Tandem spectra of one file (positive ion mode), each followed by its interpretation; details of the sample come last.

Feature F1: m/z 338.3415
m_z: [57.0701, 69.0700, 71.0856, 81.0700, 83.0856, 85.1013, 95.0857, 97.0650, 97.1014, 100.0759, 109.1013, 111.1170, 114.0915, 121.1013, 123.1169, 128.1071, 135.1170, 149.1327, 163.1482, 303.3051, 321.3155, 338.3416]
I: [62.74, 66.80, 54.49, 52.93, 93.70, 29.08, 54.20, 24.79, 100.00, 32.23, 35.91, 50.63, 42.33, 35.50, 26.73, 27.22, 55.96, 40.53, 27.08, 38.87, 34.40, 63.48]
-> Precursor loses NH3 to 321.3155, H2O + NH3 to 303.3051. Fragment formulas: 97.1014 C7H13+, 83.0856 C6H11+. C22H44NO+; most likely C22H43NO as [M+H]+. No structure assigned. RT 21.2 min.

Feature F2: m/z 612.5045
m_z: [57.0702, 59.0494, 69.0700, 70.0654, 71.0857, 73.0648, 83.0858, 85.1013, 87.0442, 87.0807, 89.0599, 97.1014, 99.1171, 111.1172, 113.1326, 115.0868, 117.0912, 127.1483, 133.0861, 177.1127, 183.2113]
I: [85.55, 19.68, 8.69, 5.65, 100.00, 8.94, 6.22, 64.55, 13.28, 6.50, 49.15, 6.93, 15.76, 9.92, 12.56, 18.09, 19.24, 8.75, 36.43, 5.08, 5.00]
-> Fragments: 71.0857 C5H11+, 57.0702 C4H9+. [M+NH4]+ of C32H66O9; a weak lead is CCCCCCCCCCCCOCC(C)OCC(C)OCC(C)OCC(C)OCCOCCOCCOCCO or something close to it. RT 21.2 min.
Chance of each structure for C32H66O9 [M+NH4]+: 56% CCCCCCCCCCCCOCC(C)OCC(C)OCC(C)OCC(C)OCCOCCOCCOCCO | 44% none of these

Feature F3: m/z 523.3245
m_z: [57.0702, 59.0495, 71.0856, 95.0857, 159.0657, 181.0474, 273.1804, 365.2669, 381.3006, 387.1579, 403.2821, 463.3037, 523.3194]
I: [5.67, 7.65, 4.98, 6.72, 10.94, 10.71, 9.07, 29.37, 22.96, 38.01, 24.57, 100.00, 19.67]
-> Precursor loses C2H4O2 to 463.3037. [M+Na]+ of C27H48O8; a weak lead is 1,3-diacetyloxypropan-2-yl 12-acetyloxyoctadecanoate, CCCCCCC(CCCCCCCCCCC(=O)OC(COC(C)=O)COC(C)=O)OC(C)=O or something close to it. RT 21.3 min.
Chance of each structure for C27H48O8 [M+Na]+: 16% 2,3-diacetyloxypropyl 12-acetyloxyoctadecanoate, CCCCCCC(CCCCCCCCCCC(=O)OCC(COC(C)=O)OC(C)=O)OC(C)=O | 6% 2,3-diacetyloxypropyl 3-acetyloxyoctadecanoate, CCCCCCCCCCCCCCCC(CC(=O)OCC(COC(C)=O)OC(C)=O)OC(C)=O | 5% CCCCCCCC(CCCCCCCCCC(=O)OCC(COC(C)=O)OC(C)=O)OC(C)=O | 5% 1,3-diacetyloxypropan-2-yl 12-acetyloxyoctadecanoate, CCCCCCC(CCCCCCCCCCC(=O)OC(COC(C)=O)COC(C)=O)OC(C)=O | 3% CCCCCCCCCCCCCCCC(CC(=O)OC(COC(C)=O)COC(C)=O)OC(C)=O (in silico) | 65% none of these

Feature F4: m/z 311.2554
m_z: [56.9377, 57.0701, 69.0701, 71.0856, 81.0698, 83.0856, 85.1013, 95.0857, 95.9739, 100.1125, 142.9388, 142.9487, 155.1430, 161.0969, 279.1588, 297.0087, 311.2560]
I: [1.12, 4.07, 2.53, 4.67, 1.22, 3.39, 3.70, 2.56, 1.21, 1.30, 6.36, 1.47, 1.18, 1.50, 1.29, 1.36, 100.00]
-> Fragments with one fitting formula: 85.1013 C6H13+, 71.0856 C5H11+, 57.0701 C4H9+. RT 21.3 min.

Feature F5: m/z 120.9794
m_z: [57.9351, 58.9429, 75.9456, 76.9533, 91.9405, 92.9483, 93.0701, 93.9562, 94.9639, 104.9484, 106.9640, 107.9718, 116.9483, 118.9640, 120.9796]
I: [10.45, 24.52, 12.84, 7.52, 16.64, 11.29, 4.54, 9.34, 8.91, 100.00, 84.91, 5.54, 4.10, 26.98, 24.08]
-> Likely inorganic or metal-containing ion. RT 21.3 min.

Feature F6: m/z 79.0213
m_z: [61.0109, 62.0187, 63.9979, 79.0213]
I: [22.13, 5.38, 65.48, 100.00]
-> Precursor loses H2O to 61.0109. C2H6OS, seen as [M+H]+; assigned to Dimethyl sulfoxide, C[S+](C)[O-]. RT 21.4 min.
Chance of each structure for C2H6OS [M+H]+: 90% Dimethyl sulfoxide, C[S+](C)[O-] | 10% none of these

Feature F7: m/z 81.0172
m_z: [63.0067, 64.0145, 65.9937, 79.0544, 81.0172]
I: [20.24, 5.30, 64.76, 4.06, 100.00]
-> Precursor loses H2O to 63.0067. RT 21.4 min.

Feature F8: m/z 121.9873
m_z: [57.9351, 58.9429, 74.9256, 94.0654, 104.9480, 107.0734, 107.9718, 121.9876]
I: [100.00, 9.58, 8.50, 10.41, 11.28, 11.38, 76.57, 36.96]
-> Likely inorganic or metal-containing ion. RT 21.4 min.

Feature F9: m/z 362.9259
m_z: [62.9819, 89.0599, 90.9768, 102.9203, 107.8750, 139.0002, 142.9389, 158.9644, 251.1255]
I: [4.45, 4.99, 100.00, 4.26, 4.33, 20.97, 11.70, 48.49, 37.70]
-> Likely inorganic or metal-containing ion. RT 21.5 min.

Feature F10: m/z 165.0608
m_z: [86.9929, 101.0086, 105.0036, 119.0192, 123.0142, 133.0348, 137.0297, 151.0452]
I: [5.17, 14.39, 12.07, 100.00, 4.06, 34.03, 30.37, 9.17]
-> Reads as magnesium adduct ion (MgC4H13O5+). RT 21.5 min.

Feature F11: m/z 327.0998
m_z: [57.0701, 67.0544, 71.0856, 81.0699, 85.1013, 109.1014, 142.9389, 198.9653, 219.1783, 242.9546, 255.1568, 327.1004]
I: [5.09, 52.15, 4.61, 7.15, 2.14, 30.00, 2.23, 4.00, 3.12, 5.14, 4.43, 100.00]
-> Fragments with one fitting formula: 109.1014 C8H13+, 81.0699 C6H9+, 67.0544 C5H7+. Formula candidates: C16H20ClO5+ 0.14. RT 21.5 min.

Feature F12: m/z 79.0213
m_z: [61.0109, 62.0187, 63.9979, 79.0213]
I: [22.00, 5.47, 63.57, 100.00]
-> Precursor loses H2O to 61.0109. C2H6OS, seen as [M+H]+; assigned to Dimethyl sulfoxide, C[S+](C)[O-]. RT 21.5 min.
Chance of each structure for C2H6OS [M+H]+: 90% Dimethyl sulfoxide, C[S+](C)[O-] | 10% none of these

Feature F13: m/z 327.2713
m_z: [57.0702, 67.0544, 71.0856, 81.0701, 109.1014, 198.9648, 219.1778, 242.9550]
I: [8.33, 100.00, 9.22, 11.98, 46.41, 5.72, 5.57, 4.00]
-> Fragments with one fitting formula: 109.1014 C8H13+, 81.0701 C6H9+, 67.0544 C5H7+. Formula candidates: C20H39OS+ 0.41. RT 21.6 min.

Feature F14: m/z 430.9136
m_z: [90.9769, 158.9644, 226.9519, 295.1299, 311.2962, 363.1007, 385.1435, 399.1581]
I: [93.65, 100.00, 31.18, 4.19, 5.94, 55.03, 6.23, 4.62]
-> Reads as salt cluster ion (C6H6O12Na7+). RT 21.6 min.

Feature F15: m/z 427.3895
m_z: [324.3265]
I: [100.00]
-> C25H51N2O3+; most likely C25H50N2O3 as [M+H]+. No structure assigned. RT 21.6 min.
Chance of each structure for C25H50N2O3 [M+H]+: 43% carboxymethyl-dimethyl-[3-(octadecanoylamino)propyl]azanium, CCCCCCCCCCCCCCCCCC(=O)NCCC[N+](C)(C)CC(=O)[O-] | 7% CC(C)CCCCCCCCCCCCCCC(=O)NCCC[N+](C)(C)CC(=O)[O-] | 3% CC(C)CCCCCCCCCCCCCCC(=O)NCCC[N+]1([O-])CCOCC1 | 47% none of these

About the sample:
Instrument: Q Exactive HF
Study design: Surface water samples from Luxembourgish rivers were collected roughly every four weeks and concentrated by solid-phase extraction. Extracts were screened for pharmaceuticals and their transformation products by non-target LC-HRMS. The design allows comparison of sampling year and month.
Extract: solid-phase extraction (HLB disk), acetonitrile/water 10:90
Material: river surface water
Method: LC-HRMS Q Exactive HF, positive mode
Setting: river, Luxembourg monitoring
Study: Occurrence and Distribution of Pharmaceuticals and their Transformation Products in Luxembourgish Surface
